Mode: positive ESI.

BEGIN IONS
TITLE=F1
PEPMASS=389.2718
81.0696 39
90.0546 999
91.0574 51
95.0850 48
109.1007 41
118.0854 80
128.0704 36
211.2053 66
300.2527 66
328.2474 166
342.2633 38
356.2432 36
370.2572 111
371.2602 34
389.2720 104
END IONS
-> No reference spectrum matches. No formula scored well. Fragments with one fitting formula: 118.0854 C5H12NO2+, 90.0546 C3H8NO2+. Eluted at 12.6 min.

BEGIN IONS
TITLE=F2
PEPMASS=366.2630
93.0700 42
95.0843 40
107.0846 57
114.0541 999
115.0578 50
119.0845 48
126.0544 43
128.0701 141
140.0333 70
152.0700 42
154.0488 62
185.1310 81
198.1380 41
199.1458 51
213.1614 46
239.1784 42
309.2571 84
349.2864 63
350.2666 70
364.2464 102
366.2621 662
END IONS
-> C21H36NO4+; most likely C21H35NO4 as [M+H]+. No structure assigned. Eluted at 12.8 min.
Peaks: 366.2621 C21H36NO4+ precursor | 239.1784 C18H23+ | 152.0700 C8H10NO2+ | 140.0333 C6H6NO3+ | 128.0701 C6H10NO2+ | 126.0544 C6H8NO2+ | 119.0845 C9H11+ | 114.0541 C5H8NO2+ | 107.0846 C8H11+ | 93.0700 C7H9+

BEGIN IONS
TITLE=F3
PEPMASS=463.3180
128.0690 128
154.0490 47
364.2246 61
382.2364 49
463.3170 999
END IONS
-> The ion is C29H44NaO3+. This ion alone may not settle the call. Eluted at 12.4 min.

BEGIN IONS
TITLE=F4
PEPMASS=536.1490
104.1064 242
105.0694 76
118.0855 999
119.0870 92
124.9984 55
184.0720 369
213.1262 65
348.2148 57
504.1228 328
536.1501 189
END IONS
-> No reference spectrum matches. No formula scored well. Precursor loses CH4O to 504.1228. Fragments with one fitting formula: 118.0855 C5H12NO2+, 105.0694 C8H9+, 104.1064 C5H14NO+. Often a marker: 104.1064 (choline); isomers are possible. Eluted at 12.7 min.

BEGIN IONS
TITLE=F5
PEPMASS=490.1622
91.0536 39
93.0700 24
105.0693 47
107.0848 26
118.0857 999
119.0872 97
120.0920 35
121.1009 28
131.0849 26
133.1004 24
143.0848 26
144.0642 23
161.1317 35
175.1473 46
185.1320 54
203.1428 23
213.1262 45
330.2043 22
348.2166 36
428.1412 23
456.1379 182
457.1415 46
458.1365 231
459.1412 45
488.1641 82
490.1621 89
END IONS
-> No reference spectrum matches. No formula scored well. Precursor loses CH4O to 458.1365. Fragments with one fitting formula: 118.0857 C5H12NO2+. Eluted at 12.2 min.

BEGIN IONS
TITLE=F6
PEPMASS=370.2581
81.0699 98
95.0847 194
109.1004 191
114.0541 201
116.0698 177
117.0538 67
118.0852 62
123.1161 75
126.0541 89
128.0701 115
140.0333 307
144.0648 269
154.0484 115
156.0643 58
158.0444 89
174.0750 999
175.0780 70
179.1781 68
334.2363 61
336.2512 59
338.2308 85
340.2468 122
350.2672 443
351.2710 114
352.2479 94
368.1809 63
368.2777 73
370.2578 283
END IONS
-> Tentative composition C20H36NO5+. Eluted at 12.4 min.

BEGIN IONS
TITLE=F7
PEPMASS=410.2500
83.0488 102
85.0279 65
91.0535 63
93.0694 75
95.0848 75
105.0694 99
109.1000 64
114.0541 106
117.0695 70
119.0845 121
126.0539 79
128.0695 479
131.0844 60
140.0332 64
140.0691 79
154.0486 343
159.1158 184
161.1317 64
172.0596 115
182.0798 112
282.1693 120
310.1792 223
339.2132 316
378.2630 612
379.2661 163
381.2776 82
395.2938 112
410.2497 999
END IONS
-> The ion is C20H37NNaO6+. This ion alone may not settle the call. Eluted at 12.5 min.

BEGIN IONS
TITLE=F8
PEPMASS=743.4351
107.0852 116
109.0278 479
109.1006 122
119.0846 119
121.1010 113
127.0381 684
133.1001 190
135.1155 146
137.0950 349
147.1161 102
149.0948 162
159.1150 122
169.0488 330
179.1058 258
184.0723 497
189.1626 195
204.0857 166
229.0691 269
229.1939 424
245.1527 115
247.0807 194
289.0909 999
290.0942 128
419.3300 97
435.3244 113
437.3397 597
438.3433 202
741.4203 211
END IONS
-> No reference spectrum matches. No formula scored well. Fragments with one fitting formula: 147.1161 C11H15+, 121.1010 C9H13+, 119.0846 C9H11+, 109.1006 C8H13+, 107.0852 C8H11+. Eluted at 12.5 min.

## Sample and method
Organism: Melophlus (sponge)
Method: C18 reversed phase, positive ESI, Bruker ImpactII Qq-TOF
Material: frozen sponge tissue
Extract: dichloromethane-methanol (1:1)
Setting: Guam
Title: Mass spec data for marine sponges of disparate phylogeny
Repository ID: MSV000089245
